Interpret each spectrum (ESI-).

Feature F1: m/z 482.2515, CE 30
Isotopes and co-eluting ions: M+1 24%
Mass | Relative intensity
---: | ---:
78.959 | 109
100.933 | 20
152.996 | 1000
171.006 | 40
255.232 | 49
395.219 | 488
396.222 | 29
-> A weak lead: LPS 15:0, C21H42NO9P, [M-H]-. (p = 0.54). RT 327 s.
Assigned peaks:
- 78.959 = O3P-
- 152.996 = C3H6O5P-
- 171.006 = C3H8O6P-
- 255.232 = C16H31O2-
- 395.219 = C18H36O7P- loss of C3H5NO2

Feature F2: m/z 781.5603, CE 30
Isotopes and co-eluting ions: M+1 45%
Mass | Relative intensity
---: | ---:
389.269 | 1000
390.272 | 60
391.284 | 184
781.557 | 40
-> Best ion formula, uncertain: C48H77O8-. (p = 0.60). RT 327 s.
Assigned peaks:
- 389.269 = C24H37O4-
- 391.284 = C24H39O4-
- 781.557 = precursor
Ranked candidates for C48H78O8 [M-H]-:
- 0.15 CC(CCC(=O)OC1CCC2(C)C(C1)CC(O)C1C2CC(O)C2(C)C(C(C)CCC(=O)O)CCC12)C1CCC2C3C(O)CC4CC(O)CCC4(C)C3CCC12C
- 0.04 CC(CCC(=O)O)C1CCC2C3C(O)CC4CC(OC(=O)CCC(C)C5CCC6C7C(O)CC8CC(O)CCC8(C)C7CC(O)C56C)CCC4(C)C3CCC12C
- 0.04 CC(CCC(=O)OC1CCC2(C)C(C1)CC(O)C1C2CC(O)C2(C)C(C(C)CCC(=O)O)CCC12)C1CCC2C3CCC4CC(O)CCC4(C)C3CC(O)C12C
- 0.77 something else

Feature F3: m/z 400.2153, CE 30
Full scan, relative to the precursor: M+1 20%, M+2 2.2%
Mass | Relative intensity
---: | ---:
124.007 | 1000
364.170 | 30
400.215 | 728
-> Best ion formula, uncertain: C20H34NO5S-. Likely class: Fatty Acyls. (p = 0.78). RT 327 s.
Assigned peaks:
- 124.007 = C2H6NO3S-
- 400.215 = precursor

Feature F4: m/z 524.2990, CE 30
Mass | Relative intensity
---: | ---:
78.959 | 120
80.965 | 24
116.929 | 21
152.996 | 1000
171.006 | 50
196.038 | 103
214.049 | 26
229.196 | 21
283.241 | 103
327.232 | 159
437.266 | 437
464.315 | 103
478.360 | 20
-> A weak lead: LPS 18:0, C24H48NO9P, [M-H]-. (p = 0.63). RT 328 s.
Assigned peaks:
- 78.959 = O3P-
- 152.996 = C3H6O5P-
- 171.006 = C3H8O6P-
- 196.038 = C5H11NO5P-
- 327.232 = C22H31O2-
- 437.266 = C21H42O7P- loss of C3H5NO2

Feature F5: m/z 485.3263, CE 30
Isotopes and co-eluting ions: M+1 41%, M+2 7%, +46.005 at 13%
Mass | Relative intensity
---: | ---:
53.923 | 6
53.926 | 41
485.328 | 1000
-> Best ion formula, uncertain: C30H45O5-. This ion alone may not settle the call. RT 328 s.

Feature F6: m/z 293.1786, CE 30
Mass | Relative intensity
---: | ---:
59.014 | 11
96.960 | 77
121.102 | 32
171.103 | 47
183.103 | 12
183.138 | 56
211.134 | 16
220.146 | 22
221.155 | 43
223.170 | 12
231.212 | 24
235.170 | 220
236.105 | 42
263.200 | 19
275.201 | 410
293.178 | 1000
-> Ion C14H29O4S-, likely [M-H]- of C14H30O4S; structure open. The spectrum may be mixed. RT 328 s.

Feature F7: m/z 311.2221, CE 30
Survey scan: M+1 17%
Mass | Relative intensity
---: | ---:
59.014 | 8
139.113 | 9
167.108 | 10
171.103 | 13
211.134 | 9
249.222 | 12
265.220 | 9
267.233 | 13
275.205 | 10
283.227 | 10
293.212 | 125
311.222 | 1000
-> A weak lead: FA 18:2;O2, C18H32O4, [M-H]-. (p = 0.58). RT 329 s.
Assigned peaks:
- 59.014 = C2H3O2-
- 139.113 = C9H15O-
- 167.108 = C10H15O2-
- 171.103 = C9H15O3-
- 211.134 = C12H19O3-
- 249.222 = C17H29O- loss of CH2O3
- 267.233 = C17H31O2- loss of CO2
- 283.227 = C17H31O3- loss of CO
- 293.212 = C18H29O3- loss of H2O
- 311.222 = precursor

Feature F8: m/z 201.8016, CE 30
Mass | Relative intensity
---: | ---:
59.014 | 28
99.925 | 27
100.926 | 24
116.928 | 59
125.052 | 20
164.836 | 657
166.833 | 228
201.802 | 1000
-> Reads as inorganic or metal-containing ion. (p = 0.80). RT 329 s.

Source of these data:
Organism: Mus musculus
Instrument: Thermo Orbitrap Exploris 120
Sample metadata: time: 8 weeks; dose: 0 mg/kg; material: ileal contents; treatment: saline control (gavage); strain: C57BL/6J; extract: 80% methanol-water
Title: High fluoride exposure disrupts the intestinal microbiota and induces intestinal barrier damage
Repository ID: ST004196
